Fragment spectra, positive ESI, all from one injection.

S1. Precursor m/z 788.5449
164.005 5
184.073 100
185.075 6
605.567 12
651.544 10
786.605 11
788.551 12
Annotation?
Tentatively the lipid PC 34:3;O2 (C42H78NO10P, [M+H]+). (p = 0.64). Observed at 7.1 min.

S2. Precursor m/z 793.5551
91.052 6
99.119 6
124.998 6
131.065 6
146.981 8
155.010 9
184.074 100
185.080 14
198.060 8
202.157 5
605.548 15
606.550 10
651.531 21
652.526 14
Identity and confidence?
Ion formula probably C45H79NO8P+. Observed at 7.4 min.

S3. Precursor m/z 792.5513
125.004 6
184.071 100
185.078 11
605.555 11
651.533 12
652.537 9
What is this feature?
Ion formula probably C45H79NO8P+. This scan alone may not settle the call. Observed at 7.5 min.

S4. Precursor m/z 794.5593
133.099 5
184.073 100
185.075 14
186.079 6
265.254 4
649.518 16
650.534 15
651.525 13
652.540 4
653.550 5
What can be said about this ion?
Ion formula probably C45H79NO8P+. Observed at 8.9 min.

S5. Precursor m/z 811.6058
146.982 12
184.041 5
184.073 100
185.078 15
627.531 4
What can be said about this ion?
Lipid PC 38:4 (C46H84NO8P, [M+H]+); chains and positions are not fixed. What was isolated is the M+1 isotope of that ion. (p = 0.91). Observed at 10.9 min.

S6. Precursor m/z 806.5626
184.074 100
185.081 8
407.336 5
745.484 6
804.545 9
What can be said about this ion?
Ion C46H81NO8P+, likely [M+H]+ of C46H80NO8P; structure open. (p = 0.81). Observed at 12.2 min.
Annotated peaks: 185.081 C9H13O4+

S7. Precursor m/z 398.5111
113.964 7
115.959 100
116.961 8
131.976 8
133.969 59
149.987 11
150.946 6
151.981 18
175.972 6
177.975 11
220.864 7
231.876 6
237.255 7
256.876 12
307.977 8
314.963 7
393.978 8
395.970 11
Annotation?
Likely inorganic or metal-containing ion. (p = 0.80). Observed at 13.8 min.

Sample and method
Mass spectrometer: maXis
Sample metadata: run type: blank; method: C18 reverse phase, ESI positive, maXis Impact HD
Title: Antibiotic Mice All Tissue
MassIVE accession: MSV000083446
